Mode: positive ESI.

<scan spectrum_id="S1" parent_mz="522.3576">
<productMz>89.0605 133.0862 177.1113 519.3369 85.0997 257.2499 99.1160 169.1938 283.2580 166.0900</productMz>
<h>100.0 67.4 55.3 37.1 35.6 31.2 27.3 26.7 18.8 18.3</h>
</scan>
By mass alone: 169.1938 C12H25+, 133.0862 C6H13O3+, 99.1160 C7H15+. Possible markers: 133.0862 (polyethylene glycol unit). Observed at 6.9 min.

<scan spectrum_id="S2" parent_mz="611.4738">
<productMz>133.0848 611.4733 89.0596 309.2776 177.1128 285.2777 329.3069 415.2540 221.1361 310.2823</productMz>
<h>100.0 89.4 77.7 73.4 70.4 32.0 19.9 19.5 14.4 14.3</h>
<annotation>"C6H13O3+" "C32H67O10+ (precursor)" "C4H9O2+" "C20H37O2+" "" "C18H37O2+" "" "C18H39O10+ (C14H28 lost)" "" ""</annotation>
</scan>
Likely formula C32H66O10 ([M+H]+, ion C32H67O10+). A better scan would help confirm this. (p = 0.75). Observed at 7.1 min.
Candidates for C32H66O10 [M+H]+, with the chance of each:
0.31 CCCCCCCCCCCCCCOCCOCCOCCOCCOCCOCCOCCOCCOCCO
0.03 CCCCCCCCCCCCOCC(C)OCC(C)OCCOCCOCCOCCOCCOCCOCCO
0.66 other

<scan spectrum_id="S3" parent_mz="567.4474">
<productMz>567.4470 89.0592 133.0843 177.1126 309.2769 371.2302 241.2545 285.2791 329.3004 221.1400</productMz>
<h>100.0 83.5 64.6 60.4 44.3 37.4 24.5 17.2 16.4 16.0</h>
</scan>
Ion formula probably C30H63O9+. A better scan would help confirm this. Observed at 7.1 min.

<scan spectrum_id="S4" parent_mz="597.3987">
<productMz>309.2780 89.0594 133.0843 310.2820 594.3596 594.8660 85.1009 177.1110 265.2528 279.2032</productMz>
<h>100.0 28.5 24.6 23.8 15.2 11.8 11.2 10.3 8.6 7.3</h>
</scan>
By mass alone: 89.0594 C4H9O2+, 85.1009 C6H13+. Possible markers: 89.0594 (polyethylene glycol unit). Observed at 7.0 min.

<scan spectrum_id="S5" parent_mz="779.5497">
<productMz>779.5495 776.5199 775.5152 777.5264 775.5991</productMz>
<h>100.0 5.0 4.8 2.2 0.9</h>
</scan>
Ion formula probably C39H80NaO13+. Another ion of the same compound would help confirm this. Observed at 7.1 min.

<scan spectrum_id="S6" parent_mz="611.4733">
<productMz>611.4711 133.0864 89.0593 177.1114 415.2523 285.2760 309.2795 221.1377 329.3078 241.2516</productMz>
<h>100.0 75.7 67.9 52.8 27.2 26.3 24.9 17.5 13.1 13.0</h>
<annotation>"C32H67O10+ (precursor)" "C6H13O3+" "C4H9O2+" "C8H17O4+" "C18H39O10+ (C14H28 lost)" "" "" "C10H21O5+" "" "C16H33O+"</annotation>
</scan>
Likely formula C32H66O10 ([M+H]+, ion C32H67O10+). A better scan would help confirm this. (p = 0.78). Observed at 7.1 min.
Candidates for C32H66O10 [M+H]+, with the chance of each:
0.31 CCCCCCCCCCCCCCOCCOCCOCCOCCOCCOCCOCCOCCOCCO
0.05 CC(C)(C)OCCCCCCCCCCCCOCCOCCOCCOCCOCCOCCOCCOCCO
0.03 CCCCCCCCCCCCOCCCCOCCOCCOCCOCCOCCOCCOCCOCCO
0.61 other

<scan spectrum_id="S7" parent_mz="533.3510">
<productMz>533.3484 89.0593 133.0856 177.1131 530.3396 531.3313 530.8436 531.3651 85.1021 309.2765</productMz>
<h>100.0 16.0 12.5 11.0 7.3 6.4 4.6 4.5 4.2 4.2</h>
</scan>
By mass alone: 133.0856 C6H13O3+, 89.0593 C4H9O2+. Possible markers: 133.0856 (polyethylene glycol unit), 89.0593 (polyethylene glycol unit). Observed at 6.9 min.

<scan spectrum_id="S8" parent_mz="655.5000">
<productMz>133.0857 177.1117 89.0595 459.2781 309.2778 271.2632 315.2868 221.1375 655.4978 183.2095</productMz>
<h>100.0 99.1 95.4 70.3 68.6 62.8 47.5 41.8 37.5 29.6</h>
<annotation>"C6H13O3+" "C8H17O4+" "C4H9O2+" "C20H43O11+ (C14H28 lost)" "C20H37O2+" "C17H35O2+" "" "C10H21O5+" "C34H71O11+ (precursor)" "C13H27+"</annotation>
</scan>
Ion formula probably C34H71O11+. (p = 0.73). Observed at 7.0 min.
Candidates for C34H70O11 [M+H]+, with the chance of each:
0.40 CCCCCCCCCCCCCCOCCOCCOCCOCCOCCOCCOCCOCCOCCOCCO
0.60 other

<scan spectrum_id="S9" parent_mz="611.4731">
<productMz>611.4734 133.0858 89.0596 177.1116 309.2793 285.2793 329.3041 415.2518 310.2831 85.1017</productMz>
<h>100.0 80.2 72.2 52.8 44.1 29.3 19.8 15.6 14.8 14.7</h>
<annotation>"C32H67O10+ (precursor)" "C6H13O3+" "C4H9O2+" "C8H17O4+" "C20H37O2+" "" "C20H41O3+" "C18H39O10+ (C14H28 lost)" "" "C6H13+"</annotation>
</scan>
Tentatively CCCCCCCCCCCCCCOCCOCCOCCOCCOCCOCCOCCOCCOCCO or a related isomer (C32H66O10, [M+H]+). Class: Organooxygen compounds. (p = 0.70). Observed at 7.1 min.
Candidates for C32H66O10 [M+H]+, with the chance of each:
0.70 CCCCCCCCCCCCCCOCCOCCOCCOCCOCCOCCOCCOCCOCCO
0.30 other

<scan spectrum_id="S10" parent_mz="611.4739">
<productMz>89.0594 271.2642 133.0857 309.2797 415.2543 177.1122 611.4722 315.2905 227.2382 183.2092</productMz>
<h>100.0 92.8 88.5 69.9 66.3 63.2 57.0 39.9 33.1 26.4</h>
<annotation>"C4H9O2+" "" "C6H13O3+" "" "C18H39O10+ (C14H28 lost)" "C8H17O4+" "C32H67O10+ (precursor)" "" "" "C13H27+"</annotation>
</scan>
Likely formula C32H66O10 ([M+H]+, ion C32H67O10+). (p = 0.86). Observed at 7.0 min.
Candidates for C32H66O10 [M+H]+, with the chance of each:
0.21 CCCCCCCCCCCCCCOCCOCCOCCOCCOCCOCCOCCOCCOCCO
0.79 other

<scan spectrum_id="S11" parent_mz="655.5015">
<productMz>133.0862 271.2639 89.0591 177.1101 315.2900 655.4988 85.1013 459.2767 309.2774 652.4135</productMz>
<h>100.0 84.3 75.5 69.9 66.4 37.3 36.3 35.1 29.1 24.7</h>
<annotation>"C6H13O3+" "" "C4H9O2+" "" "" "C34H71O11+ (precursor)" "C6H13+" "C20H43O11+ (C14H28 lost)" "C20H37O2+" ""</annotation>
</scan>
Likely formula C34H70O11 ([M+H]+, ion C34H71O11+). (p = 0.79). Observed at 6.9 min.

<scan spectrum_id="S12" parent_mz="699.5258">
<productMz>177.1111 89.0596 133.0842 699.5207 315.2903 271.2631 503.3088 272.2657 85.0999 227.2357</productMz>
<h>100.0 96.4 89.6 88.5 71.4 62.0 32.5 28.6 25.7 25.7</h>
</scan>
Ion formula probably C36H75O12+. A better scan would help confirm this. Observed at 6.9 min.

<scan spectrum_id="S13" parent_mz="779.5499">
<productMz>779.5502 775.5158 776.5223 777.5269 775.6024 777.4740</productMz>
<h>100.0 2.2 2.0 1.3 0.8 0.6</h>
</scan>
Ion formula probably C39H80NaO13+. Another ion of the same compound would help confirm this. Observed at 7.1 min.

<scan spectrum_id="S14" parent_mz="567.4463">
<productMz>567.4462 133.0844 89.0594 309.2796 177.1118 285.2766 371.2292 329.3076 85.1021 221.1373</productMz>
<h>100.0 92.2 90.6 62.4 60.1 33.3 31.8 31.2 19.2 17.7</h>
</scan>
Ion formula probably C30H63O9+. A better scan would help confirm this. Observed at 7.1 min.

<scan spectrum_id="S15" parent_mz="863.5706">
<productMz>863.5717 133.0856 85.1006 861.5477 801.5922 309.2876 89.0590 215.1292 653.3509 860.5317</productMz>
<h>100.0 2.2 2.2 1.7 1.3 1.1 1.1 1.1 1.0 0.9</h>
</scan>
By mass alone: 133.0856 C6H13O3+, 89.0590 C4H9O2+, 85.1006 C6H13+. Possible markers: 133.0856 (polyethylene glycol unit), 89.0590 (polyethylene glycol unit). Observed at 7.1 min.
